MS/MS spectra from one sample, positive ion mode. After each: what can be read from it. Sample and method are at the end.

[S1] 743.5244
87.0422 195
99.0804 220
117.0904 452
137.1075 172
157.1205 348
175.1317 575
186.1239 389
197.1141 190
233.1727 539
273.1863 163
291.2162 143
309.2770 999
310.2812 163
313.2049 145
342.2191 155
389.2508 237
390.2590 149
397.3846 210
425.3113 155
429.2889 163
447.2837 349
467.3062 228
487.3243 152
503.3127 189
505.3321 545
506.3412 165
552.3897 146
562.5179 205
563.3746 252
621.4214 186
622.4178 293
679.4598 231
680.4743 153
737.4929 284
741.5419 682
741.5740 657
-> Low-mass fragments fit 137.1075 C8H13N2+, 99.0804 C6H11O+. Observed at 11.3 min.

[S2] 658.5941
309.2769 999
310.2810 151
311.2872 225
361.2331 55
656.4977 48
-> Tentative composition C39H80NO6+. Observed at 11.3 min.
Fragment ions: 309.2769 C20H37O2+
Structure candidates for C39H76O6 [M+NH4]+, most likely first: 0.15 CCCCCCCCC=CCCCCCCCC(=O)OCCOCCOCCOCCOCCCCCCCCCCCCC (in silico); 0.85 something else

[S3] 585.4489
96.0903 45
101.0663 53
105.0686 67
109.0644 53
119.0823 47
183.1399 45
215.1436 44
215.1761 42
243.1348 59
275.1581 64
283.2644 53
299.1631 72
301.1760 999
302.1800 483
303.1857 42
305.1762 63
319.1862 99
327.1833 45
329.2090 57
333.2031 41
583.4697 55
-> Tentative composition C37H61O5+. This scan alone may not settle the call. Much of the strong signal is not assigned to this ion. Observed at 11.1 min.

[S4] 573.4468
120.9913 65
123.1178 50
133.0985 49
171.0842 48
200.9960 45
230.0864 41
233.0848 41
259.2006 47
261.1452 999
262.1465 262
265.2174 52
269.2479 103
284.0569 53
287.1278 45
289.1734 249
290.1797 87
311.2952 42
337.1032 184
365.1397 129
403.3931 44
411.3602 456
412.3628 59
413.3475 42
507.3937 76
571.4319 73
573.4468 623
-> Composition C36H61O5+; not identified further. This scan alone may not settle the call. Much of the strong signal is not assigned to this ion. Observed at 11.2 min.

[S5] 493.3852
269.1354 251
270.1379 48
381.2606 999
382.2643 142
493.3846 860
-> C28H54NaO5+; most likely C28H54O5 as [M+Na]+. No structure assigned. Observed at 11.2 min.
Fragment ions: 269.1354 C12H22NaO5+; 381.2606 C20H38NaO5+; 493.3846 C28H54NaO5+ precursor
Structure candidates for C28H54O5 [M+Na]+, most likely first: 0.21 2-ethylhexyl 6-[6-(2-ethylhexoxy)-6-oxohexoxy]hexanoate, CCCCC(CC)COC(=O)CCCCCOCCCCCC(=O)OCC(CC)CCCC; 0.03 CCCCC(CC)COC(=O)CC(OCC(CC)CCCC)C(=O)OCC(CC)CCCC (in silico); 0.76 something else

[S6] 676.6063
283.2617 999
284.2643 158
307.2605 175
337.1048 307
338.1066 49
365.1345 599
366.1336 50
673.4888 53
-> [M+NH4]+ of C39H78O7; probably CCCCCCCCCCCCCCCC(=O)OCCOCCOCCOCCOCCOCCCCCCCCCCCCC or a near isomer. Observed at 11.1 min.

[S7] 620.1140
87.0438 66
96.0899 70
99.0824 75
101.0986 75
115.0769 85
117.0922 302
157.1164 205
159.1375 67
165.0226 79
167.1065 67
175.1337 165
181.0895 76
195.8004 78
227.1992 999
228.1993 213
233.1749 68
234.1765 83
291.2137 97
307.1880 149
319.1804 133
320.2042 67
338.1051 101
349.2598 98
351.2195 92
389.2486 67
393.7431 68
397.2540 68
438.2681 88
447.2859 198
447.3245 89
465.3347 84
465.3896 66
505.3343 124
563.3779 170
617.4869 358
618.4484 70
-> Low-mass fragments fit 159.1375 C9H19O2+, 87.0438 C4H7O2+. Observed at 11.3 min.

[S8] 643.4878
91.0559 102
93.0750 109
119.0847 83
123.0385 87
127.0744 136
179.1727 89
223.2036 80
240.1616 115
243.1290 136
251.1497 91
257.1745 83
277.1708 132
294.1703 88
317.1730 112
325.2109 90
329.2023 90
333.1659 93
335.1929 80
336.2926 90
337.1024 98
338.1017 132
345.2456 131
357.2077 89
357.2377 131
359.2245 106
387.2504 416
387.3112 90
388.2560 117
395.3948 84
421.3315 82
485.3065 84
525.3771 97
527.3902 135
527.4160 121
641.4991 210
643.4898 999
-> Tentative composition C38H68NaO6+. This scan alone may not settle the call. Observed at 11.4 min.

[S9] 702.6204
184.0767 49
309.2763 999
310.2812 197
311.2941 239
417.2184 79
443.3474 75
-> Tentative composition C41H84NO7+. Observed at 11.2 min.
Fragment ions: 309.2763 C20H37O2+; 311.2941 C20H39O2+

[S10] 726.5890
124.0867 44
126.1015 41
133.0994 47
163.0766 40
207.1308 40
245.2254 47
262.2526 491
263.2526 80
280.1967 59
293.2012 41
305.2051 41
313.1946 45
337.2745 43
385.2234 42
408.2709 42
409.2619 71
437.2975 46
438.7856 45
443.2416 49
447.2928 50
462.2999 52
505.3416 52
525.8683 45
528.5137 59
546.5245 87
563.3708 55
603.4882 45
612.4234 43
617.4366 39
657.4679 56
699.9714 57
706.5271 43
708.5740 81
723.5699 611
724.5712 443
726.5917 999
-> Composition C42H80NO8+; not identified further. This scan alone may not settle the call. Observed at 11.2 min.

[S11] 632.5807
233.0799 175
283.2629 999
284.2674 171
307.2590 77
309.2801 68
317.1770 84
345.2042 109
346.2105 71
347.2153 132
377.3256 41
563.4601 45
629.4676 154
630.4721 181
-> Tentatively CCCCCCCCCCCCCCCC(=O)OCCOCCOCCOCCOCCCCCCCCCCCCC or a related isomer (C37H74O6, [M+NH4]+). Class: Fatty Acyls. This scan alone may not settle the call. Observed at 11.1 min.
Fragment ions: 283.2629 C18H35O2+; 377.3256 C21H45O5+
Structure candidates for C37H74O6 [M+NH4]+, most likely first: 0.36 CCCCCCCCCCCCCCCC(=O)OCCOCCOCCOCCOCCCCCCCCCCCCC; 0.64 something else

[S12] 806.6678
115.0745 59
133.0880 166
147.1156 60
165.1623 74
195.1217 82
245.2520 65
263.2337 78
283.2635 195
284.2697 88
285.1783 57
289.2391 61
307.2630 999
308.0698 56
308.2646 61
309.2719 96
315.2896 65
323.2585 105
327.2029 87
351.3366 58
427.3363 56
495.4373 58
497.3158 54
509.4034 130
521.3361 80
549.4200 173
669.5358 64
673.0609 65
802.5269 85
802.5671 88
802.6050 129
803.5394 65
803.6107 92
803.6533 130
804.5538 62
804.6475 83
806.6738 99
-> Low-mass fragments fit 147.1156 C11H15+. Observed at 11.0 min.

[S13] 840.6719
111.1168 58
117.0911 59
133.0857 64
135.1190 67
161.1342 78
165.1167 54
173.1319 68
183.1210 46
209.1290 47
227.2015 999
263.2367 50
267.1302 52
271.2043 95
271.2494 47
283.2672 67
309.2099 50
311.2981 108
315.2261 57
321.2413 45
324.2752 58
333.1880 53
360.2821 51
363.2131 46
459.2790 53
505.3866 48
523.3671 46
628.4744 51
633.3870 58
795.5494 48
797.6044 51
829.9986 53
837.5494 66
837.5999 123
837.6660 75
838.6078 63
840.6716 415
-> Low-mass fragments fit 173.1319 C13H17+, 133.0857 C6H13O3+, 117.0911 C6H13O2+, 111.1168 C8H15+. Observed at 11.0 min.

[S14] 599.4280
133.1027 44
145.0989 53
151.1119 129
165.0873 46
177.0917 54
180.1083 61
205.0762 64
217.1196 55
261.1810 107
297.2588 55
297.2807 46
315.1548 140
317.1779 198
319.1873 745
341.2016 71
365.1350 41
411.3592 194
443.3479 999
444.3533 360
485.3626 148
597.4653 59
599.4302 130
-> Tentative composition C37H59O6+. This scan alone may not settle the call. Observed at 11.1 min.

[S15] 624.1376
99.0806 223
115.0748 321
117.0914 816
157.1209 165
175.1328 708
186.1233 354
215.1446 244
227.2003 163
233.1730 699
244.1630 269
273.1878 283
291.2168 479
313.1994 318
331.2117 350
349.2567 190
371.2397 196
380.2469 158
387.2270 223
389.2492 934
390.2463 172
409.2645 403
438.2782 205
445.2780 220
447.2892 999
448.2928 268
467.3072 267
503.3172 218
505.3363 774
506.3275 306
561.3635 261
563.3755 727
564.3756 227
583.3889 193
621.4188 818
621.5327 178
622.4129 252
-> Low-mass fragments fit 117.0914 C6H13O2+, 99.0806 C6H11O+. Observed at 11.3 min.

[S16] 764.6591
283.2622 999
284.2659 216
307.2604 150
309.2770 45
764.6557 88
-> Tentative composition C43H90NO9+. Observed at 11.1 min.
Fragment ions: 283.2622 C18H35O2+; 309.2770 C20H37O2+; 764.6557 C43H90NO9+ precursor
Structure candidates for C43H86O9 [M+NH4]+, most likely first: 0.48 CCCCCCCCCCCCCCCC(=O)OCCOCCOCCOCCOCCOCCOCCOCCCCCCCCCCCCC; 0.52 something else

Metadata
Species: Homo sapiens
MS platform: maXis
Study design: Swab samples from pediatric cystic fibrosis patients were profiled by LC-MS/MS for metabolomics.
Method: maXis LC-MS/MS
Clinical group: pediatric cystic fibrosis
Project: Pediatric CF samples
Accession: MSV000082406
